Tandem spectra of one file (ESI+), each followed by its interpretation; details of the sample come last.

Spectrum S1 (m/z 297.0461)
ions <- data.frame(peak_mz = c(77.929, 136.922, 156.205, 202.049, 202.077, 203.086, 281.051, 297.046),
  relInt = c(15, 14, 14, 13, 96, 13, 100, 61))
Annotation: Likely siloxane background ion. The spectrum may be mixed. RT 3.7 min. Collision energy 21.

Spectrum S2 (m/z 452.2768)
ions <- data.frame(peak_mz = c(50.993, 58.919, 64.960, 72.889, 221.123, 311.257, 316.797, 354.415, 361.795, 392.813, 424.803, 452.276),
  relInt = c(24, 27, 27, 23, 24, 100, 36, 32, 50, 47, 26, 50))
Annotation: Best ion formula, uncertain: C21H43NO7P+. Much of the strong signal is not assigned to this ion. The spectrum may be mixed. RT 3.7 min. Collision energy 21.

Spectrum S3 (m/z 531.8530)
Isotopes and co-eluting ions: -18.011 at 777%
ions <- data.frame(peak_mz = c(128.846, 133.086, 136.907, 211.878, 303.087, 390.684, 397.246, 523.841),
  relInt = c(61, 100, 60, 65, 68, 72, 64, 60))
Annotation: Likely inorganic or metal-containing ion. RT 3.7 min. Collision energy 21.

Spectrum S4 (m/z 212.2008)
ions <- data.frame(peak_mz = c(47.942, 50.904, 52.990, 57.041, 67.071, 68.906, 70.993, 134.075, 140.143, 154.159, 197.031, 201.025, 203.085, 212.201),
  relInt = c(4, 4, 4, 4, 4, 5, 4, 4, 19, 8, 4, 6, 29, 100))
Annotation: Best ion formula, uncertain: C13H26NO+. A better scan would help confirm this. RT 3.8 min. Collision energy 21.

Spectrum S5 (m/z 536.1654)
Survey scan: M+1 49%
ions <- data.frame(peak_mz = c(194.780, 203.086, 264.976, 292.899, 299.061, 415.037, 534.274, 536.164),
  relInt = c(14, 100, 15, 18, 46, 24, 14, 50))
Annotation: Likely siloxane background ion. A better scan would help confirm this. RT 4.0 min. Collision energy 21.

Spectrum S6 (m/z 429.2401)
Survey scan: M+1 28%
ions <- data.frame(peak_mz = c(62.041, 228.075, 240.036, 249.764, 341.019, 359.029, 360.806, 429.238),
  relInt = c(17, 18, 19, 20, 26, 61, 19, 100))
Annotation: Likely siloxane background ion. A better scan would help confirm this. RT 4.1 min. Collision energy 21.

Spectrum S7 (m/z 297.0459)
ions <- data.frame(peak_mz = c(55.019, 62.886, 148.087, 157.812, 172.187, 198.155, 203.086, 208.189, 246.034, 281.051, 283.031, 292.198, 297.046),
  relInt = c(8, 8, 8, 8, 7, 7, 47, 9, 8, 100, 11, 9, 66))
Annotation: Likely siloxane background ion. The spectrum may be mixed. RT 4.2 min. Collision energy 21.

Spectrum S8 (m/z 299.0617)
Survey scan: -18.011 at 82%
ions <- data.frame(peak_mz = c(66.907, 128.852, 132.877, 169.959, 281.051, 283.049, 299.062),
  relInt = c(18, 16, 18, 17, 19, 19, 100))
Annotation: Likely inorganic or metal-containing ion. RT 4.2 min. Collision energy 21.

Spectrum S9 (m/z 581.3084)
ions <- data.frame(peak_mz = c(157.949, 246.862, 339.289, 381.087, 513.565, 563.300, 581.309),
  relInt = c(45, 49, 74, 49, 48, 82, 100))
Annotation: Best ion formula, uncertain: C32H46NaO8+. RT 4.2 min. Collision energy 21.

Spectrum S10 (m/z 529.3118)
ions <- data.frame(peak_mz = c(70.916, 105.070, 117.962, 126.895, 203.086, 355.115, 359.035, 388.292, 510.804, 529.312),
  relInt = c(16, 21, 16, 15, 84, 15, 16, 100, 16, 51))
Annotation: Best ion formula, uncertain: C27H47NO7P+. What was isolated is the M+1 isotope of that ion. RT 4.3 min. Collision energy 21.

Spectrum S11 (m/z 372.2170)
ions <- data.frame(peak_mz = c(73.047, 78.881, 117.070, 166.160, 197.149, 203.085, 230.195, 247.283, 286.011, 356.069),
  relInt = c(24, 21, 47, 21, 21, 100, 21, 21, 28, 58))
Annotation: Best ion formula, uncertain: C22H30NO4+. RT 4.5 min. Collision energy 21.

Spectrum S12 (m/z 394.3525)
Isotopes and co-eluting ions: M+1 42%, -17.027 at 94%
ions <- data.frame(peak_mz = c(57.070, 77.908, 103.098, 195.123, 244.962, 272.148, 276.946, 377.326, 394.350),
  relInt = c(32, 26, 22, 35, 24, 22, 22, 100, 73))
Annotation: Neutral losses: NH3 to 377.326. RT 4.5 min. Collision energy 21.

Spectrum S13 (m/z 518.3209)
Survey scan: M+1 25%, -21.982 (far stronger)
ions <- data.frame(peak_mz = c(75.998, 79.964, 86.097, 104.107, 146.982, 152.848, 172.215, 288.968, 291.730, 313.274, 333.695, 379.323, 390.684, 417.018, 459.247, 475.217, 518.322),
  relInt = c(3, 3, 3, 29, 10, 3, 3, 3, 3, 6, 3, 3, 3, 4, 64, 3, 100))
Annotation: Probably LPC 16:0, C24H50NO7P, as [M+Na]+. RT 4.5 min. Collision energy 21.
Assigned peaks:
  86.097 = C5H12N+
  104.107 = C5H14NO+
  146.982 = C2H5NaO4P+
  313.274 = C19H37O3+
  459.247 = C21H41NaO7P+
  518.322 = precursor

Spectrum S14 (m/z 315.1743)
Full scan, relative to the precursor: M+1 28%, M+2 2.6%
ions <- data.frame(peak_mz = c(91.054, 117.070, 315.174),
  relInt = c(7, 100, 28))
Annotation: Best ion formula, uncertain: C23H23O+. A better scan would help confirm this. RT 4.5 min. Collision energy 21.
Assigned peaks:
  91.054 = C7H7+
  117.070 = C9H9+
  315.174 = precursor

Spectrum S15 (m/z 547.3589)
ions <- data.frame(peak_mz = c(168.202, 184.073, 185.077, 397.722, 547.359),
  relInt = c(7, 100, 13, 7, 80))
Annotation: A weak lead: LPC 20:3, C28H52NO7P, [M+H]+. What was isolated is the M+1 isotope of that ion. RT 4.6 min. Collision energy 21.

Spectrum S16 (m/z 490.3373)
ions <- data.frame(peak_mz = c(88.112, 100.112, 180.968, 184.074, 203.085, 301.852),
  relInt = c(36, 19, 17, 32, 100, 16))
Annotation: No confident match or formula. RT 4.6 min. Collision energy 21.

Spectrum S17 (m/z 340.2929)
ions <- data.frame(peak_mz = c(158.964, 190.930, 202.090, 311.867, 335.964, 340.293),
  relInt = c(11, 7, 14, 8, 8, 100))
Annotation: Ion formula C21H39O3+; adduct and structure open. What was isolated is the M+1 isotope of that ion. RT 4.7 min. Collision energy 21.

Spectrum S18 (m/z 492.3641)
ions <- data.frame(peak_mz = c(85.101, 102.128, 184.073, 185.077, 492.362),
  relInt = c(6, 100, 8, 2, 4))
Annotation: Candidate ion formulas, none certain: C24H50N3O7+, score 0.12. The spectrum may be mixed. RT 4.7 min. Collision energy 21.

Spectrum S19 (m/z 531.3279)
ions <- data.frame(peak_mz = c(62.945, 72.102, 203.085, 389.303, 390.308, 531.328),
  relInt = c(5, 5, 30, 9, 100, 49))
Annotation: Best ion formula, uncertain: C27H49NO7P+. What was isolated is the M+1 isotope of that ion. RT 4.7 min. Collision energy 21.

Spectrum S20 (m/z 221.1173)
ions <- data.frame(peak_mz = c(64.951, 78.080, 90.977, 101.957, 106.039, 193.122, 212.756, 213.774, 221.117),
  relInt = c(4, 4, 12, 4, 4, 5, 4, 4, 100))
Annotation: Best ion formula, uncertain: C13H17O3+. A better scan would help confirm this. RT 4.8 min. Collision energy 21.

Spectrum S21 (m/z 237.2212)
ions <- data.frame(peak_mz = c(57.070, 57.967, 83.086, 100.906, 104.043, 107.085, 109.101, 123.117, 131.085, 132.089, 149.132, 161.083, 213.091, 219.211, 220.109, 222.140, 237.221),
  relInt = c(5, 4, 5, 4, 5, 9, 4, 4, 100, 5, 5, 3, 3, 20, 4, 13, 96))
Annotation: Ion formula C16H29O+; adduct and structure open. Possibly formed in the source. RT 4.8 min. Collision energy 21.

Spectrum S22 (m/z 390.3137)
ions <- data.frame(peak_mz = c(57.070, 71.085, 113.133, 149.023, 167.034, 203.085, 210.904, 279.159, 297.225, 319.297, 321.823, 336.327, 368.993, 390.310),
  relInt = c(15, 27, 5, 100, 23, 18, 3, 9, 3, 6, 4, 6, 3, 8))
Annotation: Unknown. RT 5.0 min. Collision energy 21.

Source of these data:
Source: Homo sapiens; human cytomegalovirus
Mass spectrometer: Thermo Orbitrap Exploris 240
This injection: material: cultured primary fibroblast cells; strain: primary human foreskin fibroblasts (HFF); time: 72 hours post infection; method: positive mode, reversed phase C18; treatment: HCMV infection with vehicle (water); sample source: Primary human fibroblast cells (HFF)
Data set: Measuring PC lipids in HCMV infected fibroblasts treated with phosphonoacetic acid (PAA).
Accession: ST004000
